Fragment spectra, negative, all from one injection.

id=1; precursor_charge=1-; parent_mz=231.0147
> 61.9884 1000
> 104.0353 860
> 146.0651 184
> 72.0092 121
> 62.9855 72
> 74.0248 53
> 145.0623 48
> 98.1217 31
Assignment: Composition C8H7O8-; not identified further. Another ion of the same compound would help confirm this. Some main peaks are unassigned, so the spectrum may be mixed. The spectrum may be mixed. Retention time: 6.8 min. CE 77.

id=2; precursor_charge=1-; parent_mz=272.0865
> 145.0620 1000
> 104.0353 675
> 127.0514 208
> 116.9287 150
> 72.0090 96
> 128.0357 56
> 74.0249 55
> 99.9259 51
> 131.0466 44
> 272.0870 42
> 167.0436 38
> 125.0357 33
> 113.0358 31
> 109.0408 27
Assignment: By mass alone: 145.0620 C5H9N2O3-, 128.0357 C5H6NO3-, 127.0514 C5H7N2O2-, 104.0353 C3H6NO3-, 74.0249 C2H4NO2-, 72.0090 C2H2NO2-. Retention time: 6.9 min. CE 77.

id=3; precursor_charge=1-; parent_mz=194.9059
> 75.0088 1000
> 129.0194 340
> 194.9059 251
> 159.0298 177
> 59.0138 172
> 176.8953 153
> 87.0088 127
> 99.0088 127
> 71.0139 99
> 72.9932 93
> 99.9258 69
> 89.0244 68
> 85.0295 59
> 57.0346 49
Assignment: Likely inorganic or metal-containing ion. This scan alone may not settle the call. The spectrum may be mixed. Retention time: 6.9 min. CE 77.

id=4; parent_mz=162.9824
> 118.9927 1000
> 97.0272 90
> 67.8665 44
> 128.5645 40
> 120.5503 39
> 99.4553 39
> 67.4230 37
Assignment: Likely PFPrA, O=C(O)C(F)(F)C(F)(F)F (C3HF5O2, [M-H]-). This scan alone may not settle the call. Retention time: 6.9 min. CE 77.
Candidates for C3HF5O2 [M-H]-, with the chance of each: PFPrA, O=C(O)C(F)(F)C(F)(F)F: 81% | none of these: 19%
Fragment ions: 118.9927 C2F5-

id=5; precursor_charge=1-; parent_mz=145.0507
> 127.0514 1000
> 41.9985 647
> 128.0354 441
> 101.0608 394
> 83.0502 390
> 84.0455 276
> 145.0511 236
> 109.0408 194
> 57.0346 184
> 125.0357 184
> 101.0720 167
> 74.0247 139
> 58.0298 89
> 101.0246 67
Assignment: Composition C6H9O4-; not identified further. Some main peaks are unassigned, so the spectrum may be mixed. The spectrum may be mixed. Retention time: 6.9 min. CE 77.

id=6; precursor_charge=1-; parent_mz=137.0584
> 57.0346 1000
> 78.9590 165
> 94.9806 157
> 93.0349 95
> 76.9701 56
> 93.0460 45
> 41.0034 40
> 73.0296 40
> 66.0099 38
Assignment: By mass alone: 93.0349 C6H5O-, 57.0346 C3H5O-. Retention time: 6.9 min. CE 77.

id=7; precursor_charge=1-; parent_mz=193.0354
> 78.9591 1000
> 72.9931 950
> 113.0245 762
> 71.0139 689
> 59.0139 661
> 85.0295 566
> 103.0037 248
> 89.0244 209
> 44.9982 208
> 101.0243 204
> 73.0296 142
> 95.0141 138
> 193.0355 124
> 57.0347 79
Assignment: Composition C6H9O7-; not identified further. Likely class: Organooxygen compounds. Retention time: 7.0 min. CE 77.
Fragment ions: 44.9982 CHO2- | 57.0347 C3H5O- | 59.0139 C2H3O2- | 71.0139 C3H3O2- | 72.9931 C2HO3- | 73.0296 C3H5O2- | 85.0295 C4H5O2- | 89.0244 C3H5O3- | 95.0141 C5H3O2- | 101.0243 C4H5O3- | 103.0037 C3H3O4- | 113.0245 C5H5O3- | 193.0355 precursor

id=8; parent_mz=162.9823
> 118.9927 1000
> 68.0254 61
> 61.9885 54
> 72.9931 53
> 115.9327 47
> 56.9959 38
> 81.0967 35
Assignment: [M-H]- of C3HF5O2; probably PFPrA, O=C(O)C(F)(F)C(F)(F)F or a near isomer. Retention time: 7.0 min. CE 77.
Candidates for C3HF5O2 [M-H]-, with the chance of each: PFPrA, O=C(O)C(F)(F)C(F)(F)F: 43% | none of these: 57%
Fragment ions: 118.9927 C2F5-

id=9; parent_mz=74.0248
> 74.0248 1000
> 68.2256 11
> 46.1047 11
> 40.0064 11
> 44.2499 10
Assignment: Composition C2H4NO2-; not identified further. This scan alone may not settle the call. Retention time: 7.0 min. CE 77.

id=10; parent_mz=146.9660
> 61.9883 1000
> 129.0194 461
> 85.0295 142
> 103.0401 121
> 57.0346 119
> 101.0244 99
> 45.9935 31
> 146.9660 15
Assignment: Unknown. Retention time: 7.0 min. CE 77.

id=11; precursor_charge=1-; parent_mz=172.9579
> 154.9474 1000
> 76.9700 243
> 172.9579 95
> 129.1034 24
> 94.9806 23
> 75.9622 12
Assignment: Likely inorganic or metal-containing ion. Retention time: 7.0 min. CE 77.

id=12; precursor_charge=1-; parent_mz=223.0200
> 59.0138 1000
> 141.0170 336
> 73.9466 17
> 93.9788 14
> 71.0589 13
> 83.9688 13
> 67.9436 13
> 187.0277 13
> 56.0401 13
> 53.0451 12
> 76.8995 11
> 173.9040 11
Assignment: Reads as salt cluster ion (C6H9O6Na2-). Retention time: 7.1 min. CE 77.

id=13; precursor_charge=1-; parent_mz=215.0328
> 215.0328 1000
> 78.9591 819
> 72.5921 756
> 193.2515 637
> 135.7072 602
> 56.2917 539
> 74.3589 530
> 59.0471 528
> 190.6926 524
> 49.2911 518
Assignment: Composition C5H12O7P-; not identified further. This scan alone may not settle the call. Some main peaks are unassigned, so the spectrum may be mixed. Retention time: 7.1 min. CE 77.

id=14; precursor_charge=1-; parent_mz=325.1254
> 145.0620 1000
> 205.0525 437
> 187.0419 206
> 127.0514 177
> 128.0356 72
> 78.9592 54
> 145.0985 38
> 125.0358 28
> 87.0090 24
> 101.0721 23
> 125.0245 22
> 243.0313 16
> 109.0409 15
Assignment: Neutral losses: C6H12O6 to 145.0620. By mass alone: 145.0620 C5H9N2O3-, 128.0356 C5H6NO3-, 127.0514 C5H7N2O2-. Retention time: 7.1 min. CE 77.

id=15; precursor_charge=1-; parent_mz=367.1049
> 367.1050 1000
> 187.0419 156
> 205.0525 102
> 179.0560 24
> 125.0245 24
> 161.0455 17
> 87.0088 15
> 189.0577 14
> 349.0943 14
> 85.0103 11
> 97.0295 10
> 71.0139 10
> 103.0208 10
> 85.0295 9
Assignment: Neutral losses: C6H10O5 to 205.0525, C6H12O6 to 187.0419. By mass alone: 161.0455 C6H9O5-, 125.0245 C6H5O3-, 97.0295 C5H5O2-, 87.0088 C3H3O3-, 85.0295 C4H5O2-, 71.0139 C3H3O2-. Retention time: 7.1 min. CE 77.

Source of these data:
Sample origin: Mus musculus
Instrument: Thermo orbitrap exploris 240
Sample metadata: treatment: unlabeled BCAA; genotype: control (empty vector); material: differentiated brown adipocytes; chromatography: HILIC; ACQUITY UPLC BEH Amide (100 × 2.1mm, 1.7um)
Study: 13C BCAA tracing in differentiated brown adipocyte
